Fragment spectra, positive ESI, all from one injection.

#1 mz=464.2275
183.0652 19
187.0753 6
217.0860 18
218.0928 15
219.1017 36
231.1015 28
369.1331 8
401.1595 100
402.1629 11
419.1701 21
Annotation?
Losses from the precursor: C2H7N to 419.1701. Formula candidates: C24H34NO8+ (score 0.49, explains 88%). RT 151 s.

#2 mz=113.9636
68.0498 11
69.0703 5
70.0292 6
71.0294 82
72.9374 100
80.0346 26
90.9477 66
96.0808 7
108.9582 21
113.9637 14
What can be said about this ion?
Likely iron adduct ion: FeC2H4NO+. RT 109 s.

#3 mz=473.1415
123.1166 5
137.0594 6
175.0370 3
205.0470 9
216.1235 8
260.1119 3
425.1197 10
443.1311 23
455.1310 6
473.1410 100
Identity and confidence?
Best ion formula, uncertain: C22H26NaO10+. RT 120 s.
Annotated peaks: 473.1410: C22H26NaO10+ (precursor); 455.1310: C22H24NaO9+; 443.1311: C21H24NaO9+; 425.1197: C21H22NaO8+; 205.0470: C9H10NaO4+; 175.0370: C8H8NaO3+; 137.0594: C8H9O2+; 123.1166: C9H15+

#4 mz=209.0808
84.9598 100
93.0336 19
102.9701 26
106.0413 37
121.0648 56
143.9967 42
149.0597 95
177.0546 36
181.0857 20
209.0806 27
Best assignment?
Losses from the precursor: CO to 181.0857, CH4O to 177.0546, C2H4O2 to 149.0597. RT 121 s.

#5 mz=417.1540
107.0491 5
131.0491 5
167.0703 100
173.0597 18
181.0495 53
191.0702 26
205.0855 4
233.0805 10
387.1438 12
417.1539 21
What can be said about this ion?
Tentatively Ciwujiatone, COc1cc(C(=O)C2COC(c3cc(OC)c(O)c(OC)c3)C2CO)cc(OC)c1O (C22H26O9, [M+H-H2O]+). RT 189 s.
Annotated peaks: 417.1539: C22H25O8+ (precursor); 387.1438: C21H23O7+; 233.0805: C13H13O4+; 205.0855: C12H13O3+; 191.0702: C11H11O3+; 181.0495: C9H9O4+; 173.0597: C11H9O2+; 167.0703: C9H11O3+; 131.0491: C9H7O+; 107.0491: C7H7O+
Candidates for C22H26O9 [M+H-H2O]+, with the chance of each: Ciwujiatone, COc1cc(C(=O)C2COC(c3cc(OC)c(O)c(OC)c3)C2CO)cc(OC)c1O: 0.59; COc1cc(C2OCC3C2COC3(O)c2cc(OC)c(O)c(OC)c2)cc(OC)c1O (in silico): 0.03; other: 0.38

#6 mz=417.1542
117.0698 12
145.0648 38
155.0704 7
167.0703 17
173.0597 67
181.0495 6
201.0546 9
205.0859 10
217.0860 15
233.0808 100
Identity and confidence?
Likely formula C22H24O8 ([M+H]+, ion C22H25O8+). RT 139 s.
Annotated peaks: 233.0808: C13H13O4+; 217.0860: C13H13O3+; 205.0859: C12H13O3+; 201.0546: C12H9O3+; 181.0495: C9H9O4+; 173.0597: C11H9O2+; 167.0703: C9H11O3+; 155.0704: C8H11O3+; 145.0648: C10H9O+; 117.0698: C9H9+

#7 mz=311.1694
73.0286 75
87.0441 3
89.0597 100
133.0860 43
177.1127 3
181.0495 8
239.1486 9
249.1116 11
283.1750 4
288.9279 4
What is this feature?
[M+H]+ of C13H26O8, probably O=COCCOCCOCCOCCOCCOCCO. Class: Carboxylic acids and derivatives. RT 103 s.
Annotated peaks: 283.1750: C12H27O7+; 239.1486: C10H23O6+; 133.0860: C6H13O3+; 89.0597: C4H9O2+; 73.0286: C3H5O2+
Candidates for C13H26O8 [M+H]+, with the chance of each: O=COCCOCCOCCOCCOCCOCCO: 0.71; O=C(O)CCOCCOCCOCCOCCOCCO: 0.03; other: 0.26

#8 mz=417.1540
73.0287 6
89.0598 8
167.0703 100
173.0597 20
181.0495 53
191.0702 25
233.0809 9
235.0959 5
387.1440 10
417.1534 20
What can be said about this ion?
Tentatively Ciwujiatone, COc1cc(C(=O)C2COC(c3cc(OC)c(O)c(OC)c3)C2CO)cc(OC)c1O (C22H26O9, [M+H-H2O]+). RT 201 s.
Annotated peaks: 417.1534: C22H25O8+ (precursor); 387.1440: C21H23O7+; 235.0959: C13H15O4+; 233.0809: C13H13O4+; 191.0702: C11H11O3+; 181.0495: C9H9O4+; 173.0597: C11H9O2+; 167.0703: C9H11O3+; 89.0598: C4H9O2+; 73.0287: C3H5O2+
Candidates for C22H26O9 [M+H-H2O]+, with the chance of each: Ciwujiatone, COc1cc(C(=O)C2COC(c3cc(OC)c(O)c(OC)c3)C2CO)cc(OC)c1O: 0.59; COc1cc(C2OCC3C2COC3(O)c2cc(OC)c(O)c(OC)c2)cc(OC)c1O (in silico): 0.03; other: 0.38

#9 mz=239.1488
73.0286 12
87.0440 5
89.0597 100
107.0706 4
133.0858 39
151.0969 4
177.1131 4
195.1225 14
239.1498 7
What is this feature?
Likely pentaethylene glycol, OCCOCCOCCOCCOCCO or a close isomer (C10H22O6, [M+H]+). RT 117 s.
Annotated peaks: 239.1498: C10H23O6+ (precursor); 195.1225: C8H19O5+; 177.1131: C8H17O4+; 133.0858: C6H13O3+; 89.0597: C4H9O2+; 87.0440: C4H7O2+; 73.0286: C3H5O2+
Candidates for C10H22O6 [M+H]+, with the chance of each: pentaethylene glycol, OCCOCCOCCOCCOCCO: 0.44; other: 0.56

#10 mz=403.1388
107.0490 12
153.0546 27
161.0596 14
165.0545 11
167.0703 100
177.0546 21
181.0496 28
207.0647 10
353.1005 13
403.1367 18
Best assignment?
Likely formula C21H22O8 ([M+H]+, ion C21H23O8+). RT 172 s.
Annotated peaks: 403.1367: C21H23O8+ (precursor); 353.1005: C20H17O6+; 207.0647: C11H11O4+; 181.0496: C9H9O4+; 177.0546: C10H9O3+; 167.0703: C9H11O3+; 165.0545: C9H9O3+; 161.0596: C10H9O2+; 153.0546: C8H9O3+; 107.0490: C7H7O+
Candidates for C21H22O8 [M+H]+, with the chance of each: Graminone B, COc1cc(O)cc(C2OCC3C(c4cc(O)c(OC)c(OC)c4)OC(=O)C23)c1: 0.14; other: 0.86

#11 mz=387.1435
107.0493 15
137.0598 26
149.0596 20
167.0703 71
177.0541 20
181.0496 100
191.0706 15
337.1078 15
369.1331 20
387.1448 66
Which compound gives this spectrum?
Best ion formula, uncertain: C21H23O7+. Another ion of the same compound would help confirm this. RT 156 s.
Annotated peaks: 387.1448: C21H23O7+ (precursor); 369.1331: C21H21O6+; 337.1078: C20H17O5+; 191.0706: C11H11O3+; 181.0496: C9H9O4+; 177.0541: C10H9O3+; 167.0703: C9H11O3+; 149.0596: C9H9O2+; 137.0598: C8H9O2+; 107.0493: C7H7O+

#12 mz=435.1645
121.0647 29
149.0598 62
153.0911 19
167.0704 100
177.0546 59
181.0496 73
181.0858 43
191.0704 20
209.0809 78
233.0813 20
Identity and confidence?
Likely formula C22H26O9 ([M+H]+, ion C22H27O9+). RT 185 s.
Annotated peaks: 233.0813: C13H13O4+; 209.0809: C11H13O4+; 191.0704: C11H11O3+; 181.0858: C10H13O3+; 181.0496: C9H9O4+; 177.0546: C10H9O3+; 167.0704: C9H11O3+; 153.0911: C9H13O2+; 149.0598: C9H9O2+; 121.0647: C8H9O+

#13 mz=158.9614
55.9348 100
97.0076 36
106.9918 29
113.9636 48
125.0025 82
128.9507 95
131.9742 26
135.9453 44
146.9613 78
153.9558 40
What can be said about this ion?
Reads as inorganic or metal-containing ion. RT 103 s.

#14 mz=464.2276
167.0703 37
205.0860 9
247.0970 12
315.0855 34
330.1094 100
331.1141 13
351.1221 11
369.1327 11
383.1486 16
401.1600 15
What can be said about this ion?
Best ion formula, uncertain: C24H34NO8+. RT 117 s.
Annotated peaks: 401.1600: C22H25O7+; 383.1486: C22H23O6+; 369.1327: C21H21O6+; 351.1221: C21H19O5+; 330.1094: C18H18O6+•; 247.0970: C14H15O4+; 205.0860: C12H13O3+; 167.0703: C9H11O3+

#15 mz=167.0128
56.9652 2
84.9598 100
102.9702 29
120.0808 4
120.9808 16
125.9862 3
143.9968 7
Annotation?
Reads as inorganic or metal-containing ion. RT 111 s.

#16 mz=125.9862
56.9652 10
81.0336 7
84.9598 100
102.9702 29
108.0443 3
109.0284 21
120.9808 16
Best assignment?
Likely calcium adduct ion: CaC3H4NO2+. RT 120 s.

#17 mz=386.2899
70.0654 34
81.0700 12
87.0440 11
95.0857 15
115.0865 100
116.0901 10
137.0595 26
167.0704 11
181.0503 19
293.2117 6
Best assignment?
Best ion formula, uncertain: C21H40NO5+. A better scan would help confirm this. RT 208 s.
Annotated peaks: 293.2117: C18H29O3+; 181.0503: C9H9O4+; 167.0704: C9H11O3+; 137.0595: C8H9O2+; 95.0857: C7H11+; 87.0440: C4H7O2+; 81.0700: C6H9+

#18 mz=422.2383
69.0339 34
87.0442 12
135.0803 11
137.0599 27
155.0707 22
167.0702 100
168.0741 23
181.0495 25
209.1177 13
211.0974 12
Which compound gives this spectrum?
Best ion formula, uncertain: C19H36NO9+. A better scan would help confirm this. RT 186 s.
Annotated peaks: 211.0974: C11H15O4+; 209.1177: C12H17O3+; 181.0495: C9H9O4+; 167.0702: C9H11O3+; 155.0707: C8H11O3+; 137.0599: C8H9O2+; 135.0803: C9H11O+; 87.0442: C4H7O2+; 69.0339: C4H5O+

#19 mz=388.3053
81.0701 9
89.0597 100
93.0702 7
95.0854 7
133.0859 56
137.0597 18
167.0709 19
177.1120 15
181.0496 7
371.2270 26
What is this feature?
Best ion formula, uncertain: C21H42NO5+. RT 208 s.
Annotated peaks: 167.0709: C9H11O3+; 137.0597: C8H9O2+; 95.0854: C7H11+; 93.0702: C7H9+; 81.0701: C6H9+

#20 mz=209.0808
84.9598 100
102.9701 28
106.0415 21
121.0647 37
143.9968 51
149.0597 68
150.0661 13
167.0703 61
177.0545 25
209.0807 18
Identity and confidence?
The ion is C11H13O4+. RT 104 s.

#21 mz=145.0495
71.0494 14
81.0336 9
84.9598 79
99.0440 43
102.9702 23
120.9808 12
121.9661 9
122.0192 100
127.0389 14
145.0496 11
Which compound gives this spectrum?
Best ion formula, uncertain: C6H9O4+. Possibly formed in the source. Much of the strong signal is not assigned to this ion. RT 103 s.

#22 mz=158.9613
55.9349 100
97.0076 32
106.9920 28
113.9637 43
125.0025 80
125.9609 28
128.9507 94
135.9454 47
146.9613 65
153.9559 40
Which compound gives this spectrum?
Reads as inorganic or metal-containing ion. RT 114 s.

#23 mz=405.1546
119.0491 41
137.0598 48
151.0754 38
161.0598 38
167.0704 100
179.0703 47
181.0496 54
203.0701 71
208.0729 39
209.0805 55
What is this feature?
Likely formula C21H24O8 ([M+H]+, ion C21H25O8+). RT 158 s.
Annotated peaks: 209.0805: C11H13O4+; 208.0729: C11H12O4+•; 203.0701: C12H11O3+; 181.0496: C9H9O4+; 179.0703: C10H11O3+; 167.0704: C9H11O3+; 161.0598: C10H9O2+; 151.0754: C9H11O2+; 137.0598: C8H9O2+; 119.0491: C8H7O+
Candidates for C21H24O8 [M+H]+, with the chance of each: Nitidanin, COc1cc(C2Oc3cc(C=CCO)cc(OC)c3OC2CO)cc(OC)c1O: 0.30; COc1cc(C=CCO)ccc1OC(CO)C(=O)c1cc(OC)c(O)c(OC)c1 (in silico): 0.12; C=CC(O)c1cc(OC)c2c(c1)OC(c1cc(OC)c(O)c(OC)c1)C(CO)O2: 0.04; other: 0.54

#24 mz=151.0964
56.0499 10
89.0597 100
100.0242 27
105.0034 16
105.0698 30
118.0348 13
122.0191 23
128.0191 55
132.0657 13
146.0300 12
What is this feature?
[M+H]+ of C6H14O4, probably Triethylene glycol, OCCOCCOCCO. Much of the strong signal is not assigned to this ion. RT 105 s.

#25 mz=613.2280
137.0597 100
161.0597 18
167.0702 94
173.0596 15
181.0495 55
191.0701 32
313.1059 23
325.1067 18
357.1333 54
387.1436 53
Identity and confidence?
Likely formula C32H36O12 ([M+H]+, ion C32H37O12+). Class: Furanoid lignans. RT 174 s.
Annotated peaks: 387.1436: C21H23O7+; 357.1333: C20H21O6+; 325.1067: C19H17O5+; 313.1059: C18H17O5+; 191.0701: C11H11O3+; 181.0495: C9H9O4+; 173.0596: C11H9O2+; 167.0702: C9H11O3+; 161.0597: C10H9O2+; 137.0597: C8H9O2+

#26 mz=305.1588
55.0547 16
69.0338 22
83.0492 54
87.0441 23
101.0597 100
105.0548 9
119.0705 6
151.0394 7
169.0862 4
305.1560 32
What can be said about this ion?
Likely formula C14H24O7 ([M+H]+, ion C14H25O7+). RT 166 s.
Annotated peaks: 305.1560: C14H25O7+ (precursor); 151.0394: C8H7O3+; 119.0705: C5H11O3+; 105.0548: C4H9O3+; 101.0597: C5H9O2+; 87.0441: C4H7O2+; 83.0492: C5H7O+; 69.0338: C4H5O+; 55.0547: C4H7+

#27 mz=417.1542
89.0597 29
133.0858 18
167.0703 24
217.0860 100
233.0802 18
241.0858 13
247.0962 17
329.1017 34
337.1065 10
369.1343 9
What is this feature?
Best ion formula, uncertain: C22H25O8+. RT 126 s.
Annotated peaks: 369.1343: C21H21O6+; 337.1065: C20H17O5+; 329.1017: C18H17O6+; 247.0962: C14H15O4+; 241.0858: C15H13O3+; 233.0802: C13H13O4+; 217.0860: C13H13O3+; 167.0703: C9H11O3+; 133.0858: C6H13O3+; 89.0597: C4H9O2+
Candidates for C22H24O8 [M+H]+, with the chance of each: COc1cc(C2OCC3C(c4cc(OC)c5c(c4)OCO5)OCC23)cc(OC)c1O: 0.21; COc1cc(C2c3c(cc(OC)c(O)c3OC)CC3COC(=O)C32)cc(OC)c1O: 0.03; other: 0.76

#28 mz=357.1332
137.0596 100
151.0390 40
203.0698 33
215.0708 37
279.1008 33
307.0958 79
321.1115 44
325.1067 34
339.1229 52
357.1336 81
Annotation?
The ion is C20H21O6+. A better scan would help confirm this. RT 187 s.
Annotated peaks: 357.1336: C20H21O6+ (precursor); 339.1229: C20H19O5+; 325.1067: C19H17O5+; 321.1115: C20H17O4+; 307.0958: C19H15O4+; 279.1008: C18H15O3+; 215.0708: C13H11O3+; 203.0698: C12H11O3+; 151.0390: C8H7O3+; 137.0596: C8H9O2+

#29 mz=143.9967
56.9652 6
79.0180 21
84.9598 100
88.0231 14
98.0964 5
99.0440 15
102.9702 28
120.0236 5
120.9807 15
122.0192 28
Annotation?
Reads as inorganic or metal-containing ion. A better scan would help confirm this. RT 104 s.

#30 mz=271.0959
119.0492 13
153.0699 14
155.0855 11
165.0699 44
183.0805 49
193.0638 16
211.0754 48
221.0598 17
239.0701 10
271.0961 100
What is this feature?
Tentatively COc1cc(C=Cc2ccc(O)c(C=O)c2)ccc1O or a related isomer (C16H14O4, [M+H]+). Class: Stilbenes. RT 144 s.
Annotated peaks: 271.0961: C16H15O4+ (precursor); 239.0701: C15H11O3+; 221.0598: C15H9O2+; 211.0754: C14H11O2+; 193.0638: C14H9O+; 183.0805: C13H11O+; 165.0699: C13H9+; 155.0855: C12H11+; 153.0699: C12H9+; 119.0492: C8H7O+
Candidates for C16H14O4 [M+H]+, with the chance of each: COc1cc(C=Cc2ccc(O)c(C=O)c2)ccc1O: 0.12; COc1cc(C=Cc2ccc(O)cc2)cc(C=O)c1O (in silico): 0.05; other: 0.83

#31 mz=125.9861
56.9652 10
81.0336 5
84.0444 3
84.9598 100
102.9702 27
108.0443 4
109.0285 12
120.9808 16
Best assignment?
Likely calcium adduct ion: CaC3H4NO2+. RT 194 s.

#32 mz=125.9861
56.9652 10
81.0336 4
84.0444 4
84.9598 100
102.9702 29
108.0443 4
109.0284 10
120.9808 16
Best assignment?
Likely calcium adduct ion: CaC3H4NO2+. RT 208 s.

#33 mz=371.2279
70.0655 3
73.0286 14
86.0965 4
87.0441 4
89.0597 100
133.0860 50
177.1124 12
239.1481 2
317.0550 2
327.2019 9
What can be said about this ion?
Tentatively Octaethylene glycol, OCCOCCOCCOCCOCCOCCOCCOCCO (C16H34O9, [M+H]+). RT 102 s.
Annotated peaks: 327.2019: C14H31O8+; 177.1124: C8H17O4+; 133.0860: C6H13O3+; 89.0597: C4H9O2+; 87.0441: C4H7O2+; 73.0286: C3H5O2+
Candidates for C16H34O9 [M+H]+, with the chance of each: Octaethylene glycol, OCCOCCOCCOCCOCCOCCOCCOCCO: 0.66; other: 0.34

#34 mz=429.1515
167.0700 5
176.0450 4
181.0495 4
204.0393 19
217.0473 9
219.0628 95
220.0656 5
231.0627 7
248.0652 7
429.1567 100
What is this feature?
Formula candidates: C21H26NaO8+ (score 0.34, explains 93%). RT 154 s.

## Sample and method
Source given for the study: environmental samples
Acquired on: Q Exactive
Study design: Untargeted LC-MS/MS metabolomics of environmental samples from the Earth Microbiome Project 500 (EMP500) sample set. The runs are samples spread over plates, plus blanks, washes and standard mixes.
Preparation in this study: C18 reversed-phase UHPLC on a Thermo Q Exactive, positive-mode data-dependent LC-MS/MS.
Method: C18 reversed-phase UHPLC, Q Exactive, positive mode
Data set: EMP 500 Metabolomics
Accession: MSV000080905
